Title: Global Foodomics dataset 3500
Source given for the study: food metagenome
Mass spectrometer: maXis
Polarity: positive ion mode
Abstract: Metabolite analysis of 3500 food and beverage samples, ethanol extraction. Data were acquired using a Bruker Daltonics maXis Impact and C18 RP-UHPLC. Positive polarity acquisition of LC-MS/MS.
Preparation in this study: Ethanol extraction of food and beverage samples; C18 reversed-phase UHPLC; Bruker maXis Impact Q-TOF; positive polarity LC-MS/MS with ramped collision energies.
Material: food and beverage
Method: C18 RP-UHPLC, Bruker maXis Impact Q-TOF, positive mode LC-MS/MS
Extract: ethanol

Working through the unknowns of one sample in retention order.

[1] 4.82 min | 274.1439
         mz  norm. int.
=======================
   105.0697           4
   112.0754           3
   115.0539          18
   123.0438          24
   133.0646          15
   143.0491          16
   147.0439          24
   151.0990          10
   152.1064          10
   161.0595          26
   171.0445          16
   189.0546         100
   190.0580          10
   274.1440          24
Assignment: [M+H]+ of C16H19NO3; best candidate, uncertain: O=C(C=CC=Cc1ccc(O)c(O)c1)N1CCCCC1. Confidence 0.65.
Ranked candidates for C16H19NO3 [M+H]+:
  65% O=C(C=CC=Cc1ccc(O)c(O)c1)N1CCCCC1
  3% O=C(C=CC=Cc1cccc(O)c1O)N1CCCCC1 (in silico)
  32% not listed
Peaks:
  115.0539 C9H7+ (loss of C7H13NO3)
  123.0438 C7H7O2+ (loss of C9H13NO)
  133.0646 C9H9O+ (loss of C7H11NO2)
  143.0491 C10H7O+ (loss of C6H13NO2)
  147.0439 C9H7O2+ (loss of C7H13NO)
  152.1064 C9H14NO+ (loss of C7H6O2)
  161.0595 C10H9O2+ (loss of C6H11NO)
  171.0445 C11H7O2+ (loss of C5H13NO)
  189.0546 C11H9O3+ (loss of C5H11N)
  274.1440 C16H20NO3+ precursor

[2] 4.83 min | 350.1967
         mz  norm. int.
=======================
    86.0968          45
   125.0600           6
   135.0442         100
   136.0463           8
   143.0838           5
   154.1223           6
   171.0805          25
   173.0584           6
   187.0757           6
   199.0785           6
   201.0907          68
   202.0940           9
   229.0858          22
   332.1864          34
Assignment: Likely formula C19H27NO5 ([M+H]+, ion C19H28NO5+). Likely class: Benzodioxoles. Confidence 0.86.
Ranked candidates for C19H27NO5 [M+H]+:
  19% O=C(CCCCC(O)C(O)c1ccc2c(c1)OCO2)N1CCCCC1 (in silico)
  81% not listed
Peaks:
  86.0968 C5H12N+
  125.0600 C7H9O2+
  154.1223 C9H16NO+ (loss of C10H12O4)
  171.0805 C12H11O+ (loss of C7H17NO4)
  187.0757 C12H11O2+ (loss of C7H17NO3)
  201.0907 C13H13O2+ (loss of C6H15NO3)
  332.1864 C19H26NO4+ (loss of H2O)

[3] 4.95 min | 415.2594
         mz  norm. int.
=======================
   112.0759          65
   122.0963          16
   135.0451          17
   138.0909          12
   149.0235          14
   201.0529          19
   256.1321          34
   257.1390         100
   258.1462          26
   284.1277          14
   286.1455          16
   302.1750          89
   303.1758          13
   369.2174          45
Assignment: Best ion formula, uncertain: C24H35N2O4+. Confidence 0.54.
Peaks:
  112.0759 C6H10NO+
  122.0963 C8H12N+
  138.0909 C8H12NO+
  149.0235 C8H5O3+
  256.1321 C16H18NO2+ (loss of C8H17NO2)
  284.1277 C17H18NO3+ (loss of C7H17NO)
  302.1750 C18H24NO3+ (loss of C6H11NO)
  369.2174 C22H29N2O3+ (loss of C2H6O)

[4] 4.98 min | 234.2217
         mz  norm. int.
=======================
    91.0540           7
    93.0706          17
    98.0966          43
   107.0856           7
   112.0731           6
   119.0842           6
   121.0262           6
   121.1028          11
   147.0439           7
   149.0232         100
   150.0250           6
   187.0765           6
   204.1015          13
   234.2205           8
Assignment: Best ion formula, uncertain: C16H28N+. Much of the strong signal is not assigned to this ion.

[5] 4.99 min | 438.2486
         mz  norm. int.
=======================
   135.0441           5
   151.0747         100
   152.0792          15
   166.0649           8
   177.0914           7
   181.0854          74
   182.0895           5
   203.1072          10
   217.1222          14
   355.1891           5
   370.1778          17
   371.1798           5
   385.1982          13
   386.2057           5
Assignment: [M+NH4]+ of C23H32O7; best candidate, uncertain: COc1ccc(CC(CO)C(CO)Cc2cc(OC)c(OC)c(OC)c2)cc1OC. Confidence 0.66.
Ranked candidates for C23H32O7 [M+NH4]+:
  66% COc1ccc(CC(CO)C(CO)Cc2cc(OC)c(OC)c(OC)c2)cc1OC
  34% not listed
Peaks:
  151.0747 C9H11O2+
  166.0649 C12H8N+
  177.0914 C11H13O2+
  181.0854 C10H13O3+
  203.1072 C13H15O2+
  217.1222 C14H17O2+
  355.1891 C22H27O4+ (loss of CH9NO3)
  370.1778 C22H26O5+•

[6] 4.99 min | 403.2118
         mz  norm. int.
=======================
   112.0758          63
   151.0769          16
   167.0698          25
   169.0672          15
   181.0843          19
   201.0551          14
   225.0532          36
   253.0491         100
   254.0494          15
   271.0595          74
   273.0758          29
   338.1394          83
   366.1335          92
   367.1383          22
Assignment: By mass alone: 112.0758 C6H10NO+.

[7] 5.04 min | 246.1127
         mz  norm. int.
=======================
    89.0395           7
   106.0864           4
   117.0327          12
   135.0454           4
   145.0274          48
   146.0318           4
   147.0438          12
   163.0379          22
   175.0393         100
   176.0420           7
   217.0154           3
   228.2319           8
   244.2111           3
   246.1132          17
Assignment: Best ion formula, uncertain: C14H16NO3+. This spectrum alone may not be enough to confirm it. Confidence 0.69.
Peaks:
  117.0327 C8H5O+ (loss of C6H11NO2)
  145.0274 C9H5O2+ (loss of C5H11NO)
  147.0438 C9H7O2+ (loss of C5H9NO)
  163.0379 C9H7O3+ (loss of C5H9N)
  175.0393 C10H7O3+ (loss of C4H9N)
  246.1132 C14H16NO3+ precursor

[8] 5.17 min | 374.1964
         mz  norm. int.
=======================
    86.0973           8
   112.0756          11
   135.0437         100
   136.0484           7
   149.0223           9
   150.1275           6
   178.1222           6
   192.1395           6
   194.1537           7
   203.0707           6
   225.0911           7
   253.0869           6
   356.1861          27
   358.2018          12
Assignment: [M+H]+ of C21H27NO5; best candidate, uncertain: O=C(C=CC=CCCC(O)C(O)c1ccc2c(c1)OCO2)N1CCCCC1. Confidence 0.54.
Ranked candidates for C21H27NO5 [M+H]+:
  54% O=C(C=CC=CCCC(O)C(O)c1ccc2c(c1)OCO2)N1CCCCC1
  46% not listed
Peaks:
  86.0973 C5H12N+
  112.0756 C6H10NO+
  149.0223 C8H5O3+
  150.1275 C10H16N+
  178.1222 C11H16NO+ (loss of C10H12O4)
  194.1537 C12H20NO+ (loss of C9H8O4)
  203.0707 C12H11O3+ (loss of C9H17NO2)
  225.0911 C15H13O2+ (loss of C6H15NO3)
  356.1861 C21H26NO4+ (loss of H2O)

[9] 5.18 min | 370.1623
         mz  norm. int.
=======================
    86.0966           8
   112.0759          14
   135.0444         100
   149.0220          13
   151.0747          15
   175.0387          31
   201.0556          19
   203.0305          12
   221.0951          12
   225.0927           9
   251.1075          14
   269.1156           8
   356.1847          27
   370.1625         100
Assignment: By mass alone: 112.0759 C6H10NO+, 86.0966 C5H12N+.

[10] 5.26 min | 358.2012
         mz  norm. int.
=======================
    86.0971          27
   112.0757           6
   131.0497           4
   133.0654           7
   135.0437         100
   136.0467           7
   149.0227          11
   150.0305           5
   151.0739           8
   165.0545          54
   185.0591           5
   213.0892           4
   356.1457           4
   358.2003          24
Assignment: Ranked ion formulas (unconfirmed): C21H28NO4+ 0.76. If C21H28NO4+: peaks explained: 185.0591 C12H9O2+, 165.0545 C9H9O3+, 149.0227 C8H5O3+, 133.0654 C9H9O+.

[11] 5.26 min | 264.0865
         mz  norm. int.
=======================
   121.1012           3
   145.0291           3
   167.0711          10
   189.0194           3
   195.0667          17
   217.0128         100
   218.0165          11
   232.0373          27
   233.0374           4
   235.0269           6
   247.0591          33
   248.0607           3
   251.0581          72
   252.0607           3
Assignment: [M+NH4]+ of C13H10O5; best candidate, uncertain: Isopimpinellin, COc1c2ccoc2c(OC)c2oc(=O)ccc12. Much of the strong signal is not assigned to this ion.

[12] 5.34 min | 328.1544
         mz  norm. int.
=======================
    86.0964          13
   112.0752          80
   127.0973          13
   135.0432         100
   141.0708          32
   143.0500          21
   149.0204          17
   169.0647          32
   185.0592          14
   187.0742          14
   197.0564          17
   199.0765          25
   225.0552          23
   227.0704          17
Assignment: Best ion formula, uncertain: C19H22NO4+. This ion alone may not settle the call. Confidence 0.72.
Peaks:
  169.0647 C12H9O+ (loss of C7H13NO3)
  185.0592 C12H9O2+ (loss of C7H13NO2)
  187.0742 C12H11O2+ (loss of C7H11NO2)
  225.0552 C14H9O3+ (loss of C5H13NO)
  227.0704 C14H11O3+ (loss of C5H11NO)

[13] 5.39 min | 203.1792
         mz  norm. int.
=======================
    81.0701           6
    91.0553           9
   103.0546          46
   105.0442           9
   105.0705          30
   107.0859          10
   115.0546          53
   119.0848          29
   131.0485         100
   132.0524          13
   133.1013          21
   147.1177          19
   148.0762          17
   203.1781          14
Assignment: Composition C15H23+; not identified further. This scan alone may not settle the call. Much of the strong signal is not assigned to this ion.

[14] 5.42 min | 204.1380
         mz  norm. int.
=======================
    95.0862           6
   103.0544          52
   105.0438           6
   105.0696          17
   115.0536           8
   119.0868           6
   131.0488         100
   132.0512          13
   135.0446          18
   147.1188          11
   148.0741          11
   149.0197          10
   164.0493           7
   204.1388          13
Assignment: Best ion formula, uncertain: C13H18NO+. This spectrum alone may not be enough to confirm it. Confidence 0.76.
Peaks:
  95.0862 C7H11+ (loss of C6H7NO)
  103.0544 C8H7+ (loss of C5H11NO)
  105.0696 C8H9+ (loss of C5H9NO)
  115.0536 C9H7+ (loss of C4H11NO)
  131.0488 C9H7O+ (loss of C4H11N)
  204.1388 C13H18NO+ precursor

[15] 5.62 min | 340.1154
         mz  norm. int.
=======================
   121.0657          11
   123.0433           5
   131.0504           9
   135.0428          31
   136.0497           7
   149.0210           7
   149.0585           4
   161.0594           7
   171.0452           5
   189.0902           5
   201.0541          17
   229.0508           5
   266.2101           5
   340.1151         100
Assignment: Composition C17H19NNaO5+; not identified further. This ion alone may not settle the call.

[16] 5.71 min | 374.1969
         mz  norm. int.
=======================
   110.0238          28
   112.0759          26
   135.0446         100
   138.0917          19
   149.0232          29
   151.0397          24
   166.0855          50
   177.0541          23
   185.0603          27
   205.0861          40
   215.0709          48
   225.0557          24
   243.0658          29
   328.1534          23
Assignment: Neutral losses: C2H6O to 328.1534. By mass alone: 138.0917 C8H12NO+, 112.0759 C6H10NO+, 110.0238 C5H4NO2+.

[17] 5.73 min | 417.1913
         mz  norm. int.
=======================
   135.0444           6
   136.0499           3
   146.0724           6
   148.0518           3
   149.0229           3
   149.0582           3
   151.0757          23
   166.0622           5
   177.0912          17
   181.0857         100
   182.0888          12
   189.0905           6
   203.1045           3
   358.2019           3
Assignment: [M+H]+ of C23H28O7; best candidate, uncertain: COc1ccc(CC2COC(=O)C2Cc2cc(OC)c(OC)c(OC)c2)cc1OC. Confidence 0.52.
Ranked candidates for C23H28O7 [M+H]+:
  52% COc1ccc(CC2COC(=O)C2Cc2cc(OC)c(OC)c(OC)c2)cc1OC
  48% not listed
Peaks:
  151.0757 C9H11O2+
  177.0912 C11H13O2+
  181.0857 C10H13O3+
  189.0905 C12H13O2+

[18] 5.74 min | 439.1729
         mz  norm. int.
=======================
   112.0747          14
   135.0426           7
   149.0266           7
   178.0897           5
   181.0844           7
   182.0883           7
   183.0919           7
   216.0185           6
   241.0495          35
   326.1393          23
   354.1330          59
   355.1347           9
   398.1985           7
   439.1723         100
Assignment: Composition C23H28NaO7+; not identified further. This ion alone may not settle the call.

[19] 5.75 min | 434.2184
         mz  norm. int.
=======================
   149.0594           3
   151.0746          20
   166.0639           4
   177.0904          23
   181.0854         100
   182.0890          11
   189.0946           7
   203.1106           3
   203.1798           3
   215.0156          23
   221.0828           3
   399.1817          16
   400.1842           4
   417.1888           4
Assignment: [M+NH4]+ of C23H28O7; best candidate, uncertain: COc1ccc(CC2COC(=O)C2Cc2cc(OC)c(OC)c(OC)c2)cc1OC. Confidence 0.57.
Ranked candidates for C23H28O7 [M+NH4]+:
  57% COc1ccc(CC2COC(=O)C2Cc2cc(OC)c(OC)c(OC)c2)cc1OC
  43% not listed
Peaks:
  151.0746 C9H11O2+
  177.0904 C11H13O2+
  181.0854 C10H13O3+
  417.1888 C23H29O7+ (loss of NH3)

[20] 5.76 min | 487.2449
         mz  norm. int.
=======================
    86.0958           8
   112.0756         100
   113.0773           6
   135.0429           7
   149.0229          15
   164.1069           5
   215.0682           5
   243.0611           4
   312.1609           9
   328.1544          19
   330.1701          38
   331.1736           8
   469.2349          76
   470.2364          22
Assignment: Neutral losses: H2O to 469.2349. By mass alone: 164.1069 C10H14NO+, 112.0756 C6H10NO+, 86.0958 C5H12N+.

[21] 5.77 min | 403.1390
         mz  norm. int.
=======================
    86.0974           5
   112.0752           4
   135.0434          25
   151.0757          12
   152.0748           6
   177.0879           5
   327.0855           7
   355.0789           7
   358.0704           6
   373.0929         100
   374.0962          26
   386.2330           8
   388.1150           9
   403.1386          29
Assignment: Likely formula C21H22O8 ([M+H]+, ion C21H23O8+).

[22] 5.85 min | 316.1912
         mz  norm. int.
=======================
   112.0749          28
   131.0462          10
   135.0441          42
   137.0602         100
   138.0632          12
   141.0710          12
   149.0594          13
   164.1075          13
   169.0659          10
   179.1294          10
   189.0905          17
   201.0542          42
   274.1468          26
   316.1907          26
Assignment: Likely formula C19H25NO3 ([M+H]+, ion C19H26NO3+). Confidence 0.88.
Peaks:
  112.0749 C6H10NO+
  137.0602 C8H9O2+ (loss of C11H17NO)
  149.0594 C9H9O2+ (loss of C10H17NO)
  164.1075 C10H14NO+ (loss of C9H12O2)
  189.0905 C12H13O2+ (loss of C7H13NO)
  201.0542 C12H9O3+ (loss of C7H17N)
  316.1907 C19H26NO3+ precursor

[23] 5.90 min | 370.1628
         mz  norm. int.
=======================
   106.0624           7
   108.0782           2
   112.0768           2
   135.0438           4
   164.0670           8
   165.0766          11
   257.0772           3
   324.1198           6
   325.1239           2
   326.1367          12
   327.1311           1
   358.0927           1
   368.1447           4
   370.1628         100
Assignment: Best ion formula, uncertain: C19H25NNaO5+. Confidence 0.70.
Peaks:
  106.0624 C5H9NNa+
  108.0782 C5H11NNa+
  257.0772 C13H14NaO4+ (loss of C6H11NO)
  324.1198 C17H19NNaO4+ (loss of C2H6O)
  326.1367 C17H21NNaO4+ (loss of C2H4O)
  370.1628 C19H25NNaO5+ precursor

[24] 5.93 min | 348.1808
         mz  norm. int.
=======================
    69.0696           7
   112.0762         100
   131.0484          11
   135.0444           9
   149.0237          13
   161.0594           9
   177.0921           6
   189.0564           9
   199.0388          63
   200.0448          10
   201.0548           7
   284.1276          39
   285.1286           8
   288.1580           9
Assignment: Best ion formula, uncertain: C19H26NO5+. This scan alone may not settle the call. Confidence 0.68.
Peaks:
  69.0696 C5H9+
  131.0484 C9H7O+
  149.0237 C8H5O3+ (loss of C11H21NO2)
  161.0594 C10H9O2+ (loss of C9H17NO3)
  201.0548 C12H9O3+ (loss of C7H17NO2)
  284.1276 C17H18NO3+ (loss of C2H8O2)
  288.1580 C17H22NO3+ (loss of C2H4O2)

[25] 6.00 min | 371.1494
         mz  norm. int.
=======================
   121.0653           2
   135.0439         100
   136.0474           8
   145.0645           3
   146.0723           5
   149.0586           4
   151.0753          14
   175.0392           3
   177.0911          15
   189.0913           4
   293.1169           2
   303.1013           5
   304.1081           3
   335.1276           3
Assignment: [M+H]+ of C21H22O6; best candidate, uncertain: Kusunokinin, COc1ccc(CC2COC(=O)C2Cc2ccc3c(c2)OCO3)cc1OC. Confidence 0.68.
Ranked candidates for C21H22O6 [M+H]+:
  68% Kusunokinin, COc1ccc(CC2COC(=O)C2Cc2ccc3c(c2)OCO3)cc1OC
  4% COc1ccc(CC2COC(=O)C2Cc2cccc3c2OCO3)cc1OC
  28% not listed
Peaks:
  151.0753 C9H11O2+
  177.0911 C11H13O2+ (loss of C10H10O4)
  189.0913 C12H13O2+ (loss of C9H10O4)
  303.1013 C20H15O3+ (loss of CH8O3)

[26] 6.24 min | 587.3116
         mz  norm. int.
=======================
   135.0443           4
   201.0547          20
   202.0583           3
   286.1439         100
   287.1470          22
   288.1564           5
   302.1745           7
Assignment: Best ion formula, uncertain: C35H43N2O6+. Confidence 0.65.
Peaks:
  201.0547 C12H9O3+
  286.1439 C17H20NO3+
  302.1745 C18H24NO3+

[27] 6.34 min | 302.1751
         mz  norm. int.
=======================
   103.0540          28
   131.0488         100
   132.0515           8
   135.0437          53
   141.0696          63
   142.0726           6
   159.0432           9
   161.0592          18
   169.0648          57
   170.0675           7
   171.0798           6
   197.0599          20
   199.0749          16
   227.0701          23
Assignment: Best ion formula, uncertain: C18H24NO3+. Confidence 0.57.
Peaks:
  103.0540 C8H7+ (loss of C10H17NO3)
  131.0488 C9H7O+ (loss of C9H17NO2)
  141.0696 C11H9+ (loss of C7H15NO3)
  159.0432 C10H7O2+ (loss of C8H17NO)
  161.0592 C10H9O2+ (loss of C8H15NO)
  169.0648 C12H9O+ (loss of C6H15NO2)
  171.0798 C12H11O+ (loss of C6H13NO2)
  199.0749 C13H11O2+ (loss of C5H13NO)

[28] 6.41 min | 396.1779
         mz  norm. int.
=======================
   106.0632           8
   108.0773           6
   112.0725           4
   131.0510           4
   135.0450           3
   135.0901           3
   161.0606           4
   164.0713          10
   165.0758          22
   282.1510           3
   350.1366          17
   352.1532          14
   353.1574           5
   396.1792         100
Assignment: Neutral losses: C2H6O to 350.1366. By mass alone: 165.0758 C6H13O5+.

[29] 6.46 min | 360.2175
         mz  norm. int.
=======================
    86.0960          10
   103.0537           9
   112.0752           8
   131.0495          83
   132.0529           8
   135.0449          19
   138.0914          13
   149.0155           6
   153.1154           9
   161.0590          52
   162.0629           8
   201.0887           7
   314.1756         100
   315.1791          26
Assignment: Best ion formula, uncertain: C21H30NO4+. Confidence 0.78.
Peaks:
  86.0960 C5H12N+
  103.0537 C8H7+
  112.0752 C6H10NO+
  131.0495 C9H7O+
  138.0914 C8H12NO+
  161.0590 C10H9O2+ (loss of C11H21NO2)
  314.1756 C19H24NO3+ (loss of C2H6O)
